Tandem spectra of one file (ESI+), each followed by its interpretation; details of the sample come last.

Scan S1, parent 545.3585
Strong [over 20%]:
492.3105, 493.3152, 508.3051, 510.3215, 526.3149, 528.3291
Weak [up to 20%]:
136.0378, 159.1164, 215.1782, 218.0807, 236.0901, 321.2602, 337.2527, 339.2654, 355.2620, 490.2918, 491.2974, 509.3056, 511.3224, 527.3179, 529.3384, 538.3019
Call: Ion C31H49N2O6+, likely [M+NH4]+ of C31H45NO6; structure open. Class: Steroids and steroid derivatives. RT 332 s.
Structure candidates for C31H45NO6 [M+NH4]+, most likely first: CC(CCC(=O)Nc1ccc(O)c(C(=O)O)c1)C1CCC2C3C(O)CC4CC(O)CCC4(C)C3CCC12C 0.18 | CC(CCC(=O)Nc1cccc(C(=O)O)c1)C1CCC2C3C(O)CC4CC(O)CCC4(C)C3CC(O)C12C 0.04 | something else 0.78
Peak formulas, by exact mass: 159.1164 C12H15+ | 215.1782 C16H23+ | 218.0807 C12H12NO3+ | 236.0901 C12H14NO4+ | 337.2527 C24H33O+ | 355.2620 C24H35O2+ | 492.3105 C31H42NO4+ (2 H2O + NH3 lost) | 510.3215 C31H44NO5+ (H2O + NH3 lost) | 528.3291 C31H46NO6+ (NH3 lost) | 529.3384 C31H47NO6+•

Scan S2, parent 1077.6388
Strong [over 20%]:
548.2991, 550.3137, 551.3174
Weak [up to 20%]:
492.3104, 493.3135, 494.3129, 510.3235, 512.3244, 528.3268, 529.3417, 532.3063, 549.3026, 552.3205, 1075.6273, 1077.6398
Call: Ion formula probably C62H90N2NaO12+. Some main peaks are unassigned, so the spectrum may be mixed. RT 332 s.

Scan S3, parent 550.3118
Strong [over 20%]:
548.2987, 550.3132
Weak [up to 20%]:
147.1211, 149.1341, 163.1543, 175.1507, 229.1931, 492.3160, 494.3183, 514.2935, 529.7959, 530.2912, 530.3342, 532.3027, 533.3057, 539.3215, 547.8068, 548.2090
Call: Ion formula probably C31H45NNaO6+. Another ion of the same compound would help confirm this. RT 332 s.

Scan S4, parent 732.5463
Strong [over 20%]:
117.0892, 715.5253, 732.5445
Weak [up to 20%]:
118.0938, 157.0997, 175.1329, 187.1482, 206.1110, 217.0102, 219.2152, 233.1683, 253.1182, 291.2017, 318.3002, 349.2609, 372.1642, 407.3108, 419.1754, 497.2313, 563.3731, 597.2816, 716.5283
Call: Ion formula probably C36H78NO13+. RT 333 s.

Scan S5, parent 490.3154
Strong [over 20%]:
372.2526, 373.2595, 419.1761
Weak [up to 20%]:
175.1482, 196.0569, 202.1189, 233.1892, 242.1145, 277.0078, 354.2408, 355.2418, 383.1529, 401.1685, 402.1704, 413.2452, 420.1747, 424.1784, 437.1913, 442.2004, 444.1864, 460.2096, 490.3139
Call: Ion formula probably C28H44NO6+. RT 335 s.
Peak formulas, by exact mass: 175.1482 C13H19+ | 233.1892 C16H25O+ | 354.2408 C23H32NO2+ | 372.2526 C23H34NO3+ | 373.2595 C20H37O6+ | 490.3139 precursor

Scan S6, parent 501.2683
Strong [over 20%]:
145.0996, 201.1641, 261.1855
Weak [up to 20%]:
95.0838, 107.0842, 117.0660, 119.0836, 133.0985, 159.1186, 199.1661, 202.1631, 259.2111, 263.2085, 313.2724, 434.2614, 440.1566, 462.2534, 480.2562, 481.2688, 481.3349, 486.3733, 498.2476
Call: Ion formula probably C25H41O10+. RT 336 s.
Peak formulas, by exact mass: 201.1641 C15H21+ | 261.1855 C17H25O2+ | 313.2724 C19H37O3+

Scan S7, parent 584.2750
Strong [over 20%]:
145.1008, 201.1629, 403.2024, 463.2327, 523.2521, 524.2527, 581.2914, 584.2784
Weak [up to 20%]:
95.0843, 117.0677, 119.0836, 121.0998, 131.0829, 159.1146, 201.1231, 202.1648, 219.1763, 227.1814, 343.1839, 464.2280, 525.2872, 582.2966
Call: Ion formula probably C27H44NaO12+. What was isolated is the M+1 isotope of that ion. RT 337 s.

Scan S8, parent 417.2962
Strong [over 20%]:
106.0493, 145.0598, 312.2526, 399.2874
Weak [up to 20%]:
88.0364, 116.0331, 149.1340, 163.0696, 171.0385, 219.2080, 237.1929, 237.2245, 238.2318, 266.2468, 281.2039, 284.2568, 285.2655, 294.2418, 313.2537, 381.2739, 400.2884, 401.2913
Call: Ion C21H41N2O6+, likely [M+H]+ of C21H40N2O6; structure open. This scan alone may not settle the call. RT 337 s.
Structure candidates for C21H40N2O6 [M+H]+, most likely first: CCCCCCCCCCCCCC(O)CC(=O)NCC(=O)NC(CO)C(=O)O (in silico) 0.13 | CC(C)CCCCCCCCCCC(O)CC(=O)NCC(=O)NC(CO)C(=O)O (in silico) 0.03 | something else 0.84
Peak formulas, by exact mass: 106.0493 C3H8NO3+ | 116.0331 C4H6NO3+ | 145.0598 C5H9N2O3+ | 266.2468 C17H32NO+ | 284.2568 C17H34NO2+ | 294.2418 C18H32NO2+ | 312.2526 C18H34NO3+ | 381.2739 C21H37N2O4+ (2 H2O lost)

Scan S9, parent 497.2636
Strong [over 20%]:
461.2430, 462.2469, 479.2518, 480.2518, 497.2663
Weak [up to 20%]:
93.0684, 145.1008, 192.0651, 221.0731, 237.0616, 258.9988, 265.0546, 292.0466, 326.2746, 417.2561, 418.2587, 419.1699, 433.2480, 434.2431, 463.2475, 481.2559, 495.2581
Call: Precursor loses H2O to 479.2518, 2 H2O to 461.2430, CH2O2 + H2O to 433.2480. By mass alone: 145.1008 C11H13+. No formula scored well. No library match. RT 338 s.

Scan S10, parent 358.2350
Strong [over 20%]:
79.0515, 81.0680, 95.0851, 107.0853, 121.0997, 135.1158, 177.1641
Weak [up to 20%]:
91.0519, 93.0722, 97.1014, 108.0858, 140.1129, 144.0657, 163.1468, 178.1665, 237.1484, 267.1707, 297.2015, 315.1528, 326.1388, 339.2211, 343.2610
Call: Ion formula probably C20H33NNaO3+. RT 343 s.
Peak formulas, by exact mass: 95.0851 C7H11+ | 97.1014 C7H13+ | 107.0853 C8H11+ | 135.1158 C10H15+ | 144.0657 C6H10NO3+ | 163.1468 C12H19+ | 177.1641 C13H21+ | 237.1484 C14H21O3+ | 267.1707 C17H24NaO+ (C3H9NO2 lost)

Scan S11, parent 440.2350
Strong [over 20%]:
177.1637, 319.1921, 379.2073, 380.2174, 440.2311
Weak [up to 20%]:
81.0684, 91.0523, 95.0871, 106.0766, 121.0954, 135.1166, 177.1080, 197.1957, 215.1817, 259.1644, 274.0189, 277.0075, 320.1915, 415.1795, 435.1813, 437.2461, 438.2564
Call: Ion formula probably C21H36NaO8+. What was isolated is the M+1 isotope of that ion. RT 343 s.

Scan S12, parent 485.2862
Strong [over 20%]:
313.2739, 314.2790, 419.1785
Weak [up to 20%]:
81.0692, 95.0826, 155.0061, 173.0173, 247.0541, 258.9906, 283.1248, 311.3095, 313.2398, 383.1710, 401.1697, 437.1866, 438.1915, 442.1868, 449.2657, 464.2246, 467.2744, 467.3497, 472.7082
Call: Likely the lipid LPG 16:0 (C22H45O9P, [M+H]+). RT 344 s.
Peak formulas, by exact mass: 81.0692 C6H9+ | 313.2739 C19H37O3+ | 449.2657 C22H42O7P+ (2 H2O lost) | 467.2744 C22H44O8P+ (H2O lost)

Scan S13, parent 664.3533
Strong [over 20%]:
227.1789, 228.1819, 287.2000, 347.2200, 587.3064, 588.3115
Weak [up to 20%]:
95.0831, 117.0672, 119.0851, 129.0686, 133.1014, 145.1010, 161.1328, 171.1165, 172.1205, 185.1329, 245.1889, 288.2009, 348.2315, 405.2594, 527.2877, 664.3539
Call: Ion formula probably C31H54NO14+. Another ion of the same compound would help confirm this. RT 345 s.
Peak formulas, by exact mass: 119.0851 C9H11+ | 129.0686 C10H9+ | 133.1014 C10H13+ | 145.1010 C11H13+ | 161.1328 C12H17+ | 171.1165 C13H15+ | 185.1329 C14H17+ | 227.1789 C17H23+ | 245.1889 C17H25O+ | 287.2000 C19H27O2+ | 347.2200 C21H31O4+ | 348.2315 C24H30NO+ | 527.2877 C30H41NO7+• | 587.3064 C29H47O12+ (C2H7NO2 lost) | 664.3539 precursor

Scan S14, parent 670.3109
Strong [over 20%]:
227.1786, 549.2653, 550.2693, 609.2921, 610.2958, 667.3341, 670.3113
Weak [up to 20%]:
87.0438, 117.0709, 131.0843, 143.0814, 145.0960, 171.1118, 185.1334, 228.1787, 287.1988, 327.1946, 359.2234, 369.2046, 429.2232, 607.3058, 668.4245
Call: Ion formula probably C31H50NaO14+. What was isolated is the M+1 isotope of that ion. RT 346 s.

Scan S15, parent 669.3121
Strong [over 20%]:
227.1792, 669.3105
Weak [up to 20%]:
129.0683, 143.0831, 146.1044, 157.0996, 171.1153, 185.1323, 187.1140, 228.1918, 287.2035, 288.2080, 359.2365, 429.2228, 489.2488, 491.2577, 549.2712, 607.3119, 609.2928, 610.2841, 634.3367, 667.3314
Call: Ion formula probably C31H50NaO14+. This scan alone may not settle the call. RT 347 s.
Peak formulas, by exact mass: 185.1323 C14H17+ | 227.1792 C17H23+ | 288.2080 C19H28O2+• | 359.2365 C26H31O+ | 429.2228 C23H34NaO6+ | 491.2577 C25H40NaO8+ | 549.2712 C29H41O10+ | 609.2928 C31H45O12+ (H5NaO2 lost) | 669.3105 precursor

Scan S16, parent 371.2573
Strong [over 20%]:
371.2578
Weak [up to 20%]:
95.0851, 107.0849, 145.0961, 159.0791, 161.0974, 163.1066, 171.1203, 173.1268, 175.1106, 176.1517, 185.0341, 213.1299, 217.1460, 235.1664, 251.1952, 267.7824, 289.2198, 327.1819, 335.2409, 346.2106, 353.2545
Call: The ion is C24H35O3+. RT 347 s.

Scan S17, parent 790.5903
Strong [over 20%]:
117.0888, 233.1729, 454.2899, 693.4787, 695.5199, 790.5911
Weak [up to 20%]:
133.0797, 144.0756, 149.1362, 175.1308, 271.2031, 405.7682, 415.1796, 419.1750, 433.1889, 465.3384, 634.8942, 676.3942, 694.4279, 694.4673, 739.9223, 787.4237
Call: Ion formula probably C39H84NO14+. This scan alone may not settle the call. RT 349 s.

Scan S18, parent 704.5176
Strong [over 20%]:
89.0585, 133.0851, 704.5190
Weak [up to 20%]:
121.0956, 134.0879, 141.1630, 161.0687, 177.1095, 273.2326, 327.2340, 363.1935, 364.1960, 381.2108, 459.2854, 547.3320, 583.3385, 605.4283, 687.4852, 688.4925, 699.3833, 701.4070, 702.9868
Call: Ion formula probably C34H74NO13+. RT 351 s.
Peak formulas, by exact mass: 89.0585 C4H9O2+ | 133.0851 C6H13O3+ | 141.1630 C10H21+ | 381.2108 C17H33O9+ | 547.3320 C24H51O13+ | 605.4283 C32H61O10+ (C2H13NO3 lost) | 687.4852 C34H71O13+ (NH3 lost) | 704.5190 precursor

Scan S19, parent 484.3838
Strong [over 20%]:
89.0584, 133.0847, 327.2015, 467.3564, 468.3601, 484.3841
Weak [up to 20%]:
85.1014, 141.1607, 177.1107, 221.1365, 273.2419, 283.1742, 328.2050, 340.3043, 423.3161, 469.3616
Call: [M+NH4]+ of C24H50O8; a weak lead is CCCCCCCCCCOCCOCCOCCOCCOCCOCCOCCO or something close to it. RT 351 s.
Structure candidates for C24H50O8 [M+NH4]+, most likely first: CCCCCCCCCCOCCOCCOCCOCCOCCOCCOCCO 0.58 | CC(C)CCCCCCCOCCOCCOCCOCCOCCOCCOCCO 0.06 | something else 0.36
Peak formulas, by exact mass: 85.1014 C6H13+ | 133.0847 C6H13O3+ | 177.1107 C8H17O4+ | 221.1365 C10H21O5+ | 283.1742 C12H27O7+ | 327.2015 C14H31O8+ | 467.3564 C24H51O8+ (NH3 lost) | 484.3841 precursor

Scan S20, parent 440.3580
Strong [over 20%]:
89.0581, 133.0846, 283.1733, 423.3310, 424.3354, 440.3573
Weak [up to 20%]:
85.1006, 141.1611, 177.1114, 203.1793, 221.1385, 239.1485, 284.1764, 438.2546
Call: [M+NH4]+ of C22H46O7; a weak lead is CCCCCCCCCCOCCOCCOCCOCCOCCOCCO or something close to it. RT 352 s.
Structure candidates for C22H46O7 [M+NH4]+, most likely first: CCCCCCCCCCOCCOCCOCCOCCOCCOCCO 0.62 | CC(C)CCCCCCCOCCOCCOCCOCCOCCOCCO 0.05 | CCCCCC(CCC)COCCOCCOCCOCCOCCOCCO 0.03 | something else 0.30
Peak formulas, by exact mass: 177.1114 C8H17O4+ | 221.1385 C10H21O5+ | 239.1485 C10H23O6+ | 283.1733 C12H27O7+ | 423.3310 C22H47O7+ (NH3 lost) | 440.3573 precursor

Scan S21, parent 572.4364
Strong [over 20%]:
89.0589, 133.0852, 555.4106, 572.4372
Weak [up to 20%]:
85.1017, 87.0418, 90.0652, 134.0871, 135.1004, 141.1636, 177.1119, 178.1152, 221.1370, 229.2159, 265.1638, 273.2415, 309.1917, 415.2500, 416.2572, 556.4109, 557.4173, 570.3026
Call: [M+NH4]+ of C28H58O10; a weak lead is CCCCCCCCCCOCCOCCOCCOCCOCCOCCOCCOCCOCCO or something close to it. RT 352 s.
Structure candidates for C28H58O10 [M+NH4]+, most likely first: CCCCCCCCCCOCCOCCOCCOCCOCCOCCOCCOCCOCCO 0.38 | something else 0.62
Peak formulas, by exact mass: 85.1017 C6H13+ | 89.0589 C4H9O2+ | 133.0852 C6H13O3+ | 135.1004 C6H15O3+ | 141.1636 C10H21+ | 177.1119 C8H17O4+ | 221.1370 C10H21O5+ | 229.2159 C14H29O2+ | 265.1638 C12H25O6+ | 273.2415 C16H33O3+ | 309.1917 C14H29O7+ | 555.4106 C28H59O10+ (NH3 lost) | 572.4372 precursor

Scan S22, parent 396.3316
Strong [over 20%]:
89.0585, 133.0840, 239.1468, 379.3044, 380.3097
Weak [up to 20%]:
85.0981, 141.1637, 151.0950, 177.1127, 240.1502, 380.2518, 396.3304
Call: Ion C20H46NO6+, likely [M+NH4]+ of C20H42O6; structure open. This scan alone may not settle the call. RT 353 s.
Structure candidates for C20H42O6 [M+NH4]+, most likely first: 2-[2-[2-[2-(2-decoxyethoxy)ethoxy]ethoxy]ethoxy]ethanol, CCCCCCCCCCOCCOCCOCCOCCOCCO 0.36 | CCCCCCC(C)CCOCCOCCOCCOCCOCCO 0.06 | CCC(C)CCCCCCOCCOCCOCCOCCOCCO 0.05 | CC(C)CCCC(C)CCOCCOCCOCCOCCOCCO 0.04 | something else 0.49
Peak formulas, by exact mass: 89.0585 C4H9O2+ | 141.1637 C10H21+ | 177.1127 C8H17O4+ | 379.3044 C20H43O6+ (NH3 lost) | 396.3304 precursor

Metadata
Source: Homo sapiens
Mass spectrometer: maXis
Study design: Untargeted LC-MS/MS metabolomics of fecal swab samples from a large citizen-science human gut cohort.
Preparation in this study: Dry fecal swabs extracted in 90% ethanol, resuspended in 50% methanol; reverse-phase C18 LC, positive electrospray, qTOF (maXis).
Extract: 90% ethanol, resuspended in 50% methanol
Material: feces
Clinical group: unhealthy (not otherwise specified)
Data set: AmericanGut3K dataset
Keywords: Fecal
